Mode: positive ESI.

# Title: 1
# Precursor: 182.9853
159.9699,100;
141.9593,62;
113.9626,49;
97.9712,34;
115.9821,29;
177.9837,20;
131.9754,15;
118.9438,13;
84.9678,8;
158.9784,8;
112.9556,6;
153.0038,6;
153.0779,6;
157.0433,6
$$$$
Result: Likely inorganic or metal-containing ion. Confidence 0.80. tR 0.5 min.

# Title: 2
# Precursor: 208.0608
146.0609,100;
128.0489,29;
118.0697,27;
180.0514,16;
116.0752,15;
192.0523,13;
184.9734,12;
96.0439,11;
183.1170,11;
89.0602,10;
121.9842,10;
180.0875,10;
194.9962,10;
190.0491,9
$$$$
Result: Likely formula C10H9NO4 ([M+H]+, ion C10H10NO4+). Confidence 0.75. tR 0.5 min.
Fragment ions: 190.0491 C10H8NO3+ loss of H2O; 146.0609 C9H8NO+ loss of CH2O3; 128.0489 C9H6N+ loss of CH4O4; 96.0439 C5H6NO+

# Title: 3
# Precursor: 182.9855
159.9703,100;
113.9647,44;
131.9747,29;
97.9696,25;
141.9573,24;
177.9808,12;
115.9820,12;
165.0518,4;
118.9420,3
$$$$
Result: Likely inorganic or metal-containing ion. Confidence 0.80. tR 0.6 min.

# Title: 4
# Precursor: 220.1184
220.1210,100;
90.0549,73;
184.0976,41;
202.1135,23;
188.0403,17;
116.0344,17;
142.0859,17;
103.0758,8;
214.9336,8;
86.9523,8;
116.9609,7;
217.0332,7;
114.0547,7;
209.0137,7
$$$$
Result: Neutral losses: 2 H2O to 184.0976. Small ions: 116.0344 C4H6NO3+, 90.0549 C3H8NO2+. tR 0.6 min.

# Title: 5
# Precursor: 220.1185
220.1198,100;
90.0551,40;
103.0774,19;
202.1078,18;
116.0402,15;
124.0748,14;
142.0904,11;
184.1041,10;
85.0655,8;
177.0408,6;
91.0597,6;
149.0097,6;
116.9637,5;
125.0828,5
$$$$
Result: [M+H]+ of C9H17NO5; best candidate, uncertain: pantothenic acid, CC(C)(CO)C(O)C(=O)NCCC(=O)O. tR 0.6 min.

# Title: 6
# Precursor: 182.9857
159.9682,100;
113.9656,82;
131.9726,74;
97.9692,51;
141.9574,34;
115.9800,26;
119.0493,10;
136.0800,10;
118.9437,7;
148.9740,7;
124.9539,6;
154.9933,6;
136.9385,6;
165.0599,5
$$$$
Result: Likely inorganic or metal-containing ion. Confidence 0.80. tR 0.6 min.

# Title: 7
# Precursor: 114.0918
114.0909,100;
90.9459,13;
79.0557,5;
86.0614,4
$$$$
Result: Tentative composition C6H12NO+. This scan alone may not settle the call. tR 0.6 min.

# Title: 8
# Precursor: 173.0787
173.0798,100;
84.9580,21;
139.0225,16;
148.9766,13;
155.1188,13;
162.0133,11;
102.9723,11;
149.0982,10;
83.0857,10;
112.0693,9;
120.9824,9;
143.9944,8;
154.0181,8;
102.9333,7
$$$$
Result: No confident match or formula. tR 0.7 min.

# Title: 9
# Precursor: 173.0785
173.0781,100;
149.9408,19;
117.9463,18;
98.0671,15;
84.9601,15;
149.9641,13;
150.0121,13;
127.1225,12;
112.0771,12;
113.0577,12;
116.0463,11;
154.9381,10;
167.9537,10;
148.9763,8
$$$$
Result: Neutral losses: C2H4O2 to 113.0577. tR 0.7 min.

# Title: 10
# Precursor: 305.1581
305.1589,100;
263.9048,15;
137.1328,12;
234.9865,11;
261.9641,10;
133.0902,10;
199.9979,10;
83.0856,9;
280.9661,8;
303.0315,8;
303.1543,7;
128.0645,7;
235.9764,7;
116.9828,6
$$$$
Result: Small ions: 137.1328 C10H17+, 83.0856 C6H11+. tR 0.7 min.

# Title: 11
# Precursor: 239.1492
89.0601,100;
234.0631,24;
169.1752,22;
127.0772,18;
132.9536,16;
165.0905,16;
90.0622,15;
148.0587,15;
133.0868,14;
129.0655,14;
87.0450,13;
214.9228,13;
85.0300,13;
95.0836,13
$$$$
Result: Likely formula C10H22O6 ([M+H]+, ion C10H23O6+). tR 0.8 min.

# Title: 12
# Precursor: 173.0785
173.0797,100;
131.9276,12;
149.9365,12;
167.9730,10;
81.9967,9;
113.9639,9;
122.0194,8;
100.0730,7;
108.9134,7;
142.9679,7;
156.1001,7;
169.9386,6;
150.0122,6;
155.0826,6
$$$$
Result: Tentative composition C6H14NaO4+. The call may need more than this one scan. tR 0.8 min.

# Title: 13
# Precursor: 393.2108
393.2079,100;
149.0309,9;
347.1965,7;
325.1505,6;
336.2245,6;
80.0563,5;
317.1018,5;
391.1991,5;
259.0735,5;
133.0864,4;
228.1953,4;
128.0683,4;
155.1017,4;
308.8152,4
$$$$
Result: Neutral losses: C5H8 to 325.1505. tR 0.8 min.

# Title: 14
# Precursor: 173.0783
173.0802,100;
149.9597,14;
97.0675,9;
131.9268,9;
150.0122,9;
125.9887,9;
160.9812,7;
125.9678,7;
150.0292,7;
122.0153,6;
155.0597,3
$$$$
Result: Tentative composition C6H14NaO4+. The call may need more than this one scan. tR 0.9 min.

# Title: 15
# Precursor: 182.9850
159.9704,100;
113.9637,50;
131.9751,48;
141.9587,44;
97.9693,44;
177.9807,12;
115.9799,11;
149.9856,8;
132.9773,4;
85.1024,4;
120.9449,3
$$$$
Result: Likely inorganic or metal-containing ion. Confidence 0.80. tR 1.1 min.

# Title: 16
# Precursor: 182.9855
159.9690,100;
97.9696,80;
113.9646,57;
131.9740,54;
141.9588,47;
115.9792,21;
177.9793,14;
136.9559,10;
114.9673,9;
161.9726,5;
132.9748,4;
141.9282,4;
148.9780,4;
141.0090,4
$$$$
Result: Likely inorganic or metal-containing ion. Confidence 0.80. tR 1.1 min.

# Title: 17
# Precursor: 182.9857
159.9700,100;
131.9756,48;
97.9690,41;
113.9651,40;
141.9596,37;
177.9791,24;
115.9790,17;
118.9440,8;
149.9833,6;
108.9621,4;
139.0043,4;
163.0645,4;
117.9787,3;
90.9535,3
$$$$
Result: Likely inorganic or metal-containing ion. Confidence 0.80. tR 1.1 min.

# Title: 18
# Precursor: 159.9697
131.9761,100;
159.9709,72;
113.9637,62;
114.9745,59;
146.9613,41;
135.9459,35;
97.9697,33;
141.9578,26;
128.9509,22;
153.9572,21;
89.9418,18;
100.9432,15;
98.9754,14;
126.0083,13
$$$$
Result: Likely inorganic or metal-containing ion. Confidence 0.80. tR 1.2 min.

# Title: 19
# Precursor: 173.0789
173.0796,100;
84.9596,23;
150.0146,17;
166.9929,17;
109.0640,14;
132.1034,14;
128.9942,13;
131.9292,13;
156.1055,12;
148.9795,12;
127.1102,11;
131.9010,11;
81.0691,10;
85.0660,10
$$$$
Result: Neutral losses: CH2O2 + H2O to 109.0640. tR 1.5 min.

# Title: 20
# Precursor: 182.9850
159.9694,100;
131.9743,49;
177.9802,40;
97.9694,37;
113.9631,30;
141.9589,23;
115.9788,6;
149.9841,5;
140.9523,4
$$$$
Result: Likely inorganic or metal-containing ion. Confidence 0.80. tR 1.6 min.

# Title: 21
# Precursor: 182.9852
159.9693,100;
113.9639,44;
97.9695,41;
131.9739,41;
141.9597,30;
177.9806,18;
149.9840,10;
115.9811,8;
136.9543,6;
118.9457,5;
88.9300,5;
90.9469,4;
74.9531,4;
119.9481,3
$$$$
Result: Likely inorganic or metal-containing ion. Confidence 0.80. tR 1.7 min.

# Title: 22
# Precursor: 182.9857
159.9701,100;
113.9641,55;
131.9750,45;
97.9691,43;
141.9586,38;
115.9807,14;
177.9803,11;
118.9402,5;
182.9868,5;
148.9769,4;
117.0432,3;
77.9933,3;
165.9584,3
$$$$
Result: Likely inorganic or metal-containing ion. Confidence 0.80. tR 1.7 min.

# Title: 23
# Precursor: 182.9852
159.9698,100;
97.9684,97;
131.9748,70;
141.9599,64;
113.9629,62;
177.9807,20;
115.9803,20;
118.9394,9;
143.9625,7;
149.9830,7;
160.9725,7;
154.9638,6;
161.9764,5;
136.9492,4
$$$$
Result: Likely inorganic or metal-containing ion. Confidence 0.80. tR 1.9 min.

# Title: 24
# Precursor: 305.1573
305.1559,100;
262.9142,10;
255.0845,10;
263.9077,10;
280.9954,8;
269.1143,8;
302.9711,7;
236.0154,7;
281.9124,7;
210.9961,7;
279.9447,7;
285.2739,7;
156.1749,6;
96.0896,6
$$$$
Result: Tentative composition C12H26NaO7+. This ion alone may not settle the call. tR 2.0 min.

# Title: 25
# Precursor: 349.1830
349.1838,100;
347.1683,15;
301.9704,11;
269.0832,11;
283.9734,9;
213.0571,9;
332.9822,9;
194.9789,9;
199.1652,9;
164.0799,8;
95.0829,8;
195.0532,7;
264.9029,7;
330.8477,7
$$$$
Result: Tentative composition C14H30NaO8+. This ion alone may not settle the call. tR 2.1 min.

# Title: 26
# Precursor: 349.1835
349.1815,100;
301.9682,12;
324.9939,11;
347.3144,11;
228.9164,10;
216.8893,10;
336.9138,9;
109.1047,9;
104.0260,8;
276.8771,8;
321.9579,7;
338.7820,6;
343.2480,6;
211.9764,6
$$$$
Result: Tentative composition C14H30NaO8+. This ion alone may not settle the call. tR 2.1 min.

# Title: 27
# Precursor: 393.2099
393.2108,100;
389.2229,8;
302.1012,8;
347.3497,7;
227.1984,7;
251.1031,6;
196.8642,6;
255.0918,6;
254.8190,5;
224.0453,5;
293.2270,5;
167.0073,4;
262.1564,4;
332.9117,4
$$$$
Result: Tentative composition C16H34NaO9+. This ion alone may not settle the call. tR 2.2 min.

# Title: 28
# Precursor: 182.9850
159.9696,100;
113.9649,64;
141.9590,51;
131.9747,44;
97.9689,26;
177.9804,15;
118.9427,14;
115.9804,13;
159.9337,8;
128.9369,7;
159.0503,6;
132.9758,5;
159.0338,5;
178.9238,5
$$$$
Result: Likely inorganic or metal-containing ion. Confidence 0.80. tR 2.2 min.

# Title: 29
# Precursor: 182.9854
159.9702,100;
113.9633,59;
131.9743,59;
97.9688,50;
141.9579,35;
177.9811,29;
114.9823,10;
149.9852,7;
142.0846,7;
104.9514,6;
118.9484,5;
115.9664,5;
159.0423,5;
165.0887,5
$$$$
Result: Likely inorganic or metal-containing ion. Confidence 0.80. tR 2.2 min.

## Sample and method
Sample origin: Homo sapiens
Acquired on: maXis
Preparation in this study: Fecal extracts analysed by untargeted LC-MS/MS on a Bruker maXis qTOF mass spectrometer.
Run details: method: maXis qTOF LC-MS/MS; material: feces; plant types per week: fewer than 5
Study: Feature-Based Molecular Networking Workshop - American Gut subset with metadata for plant consumption
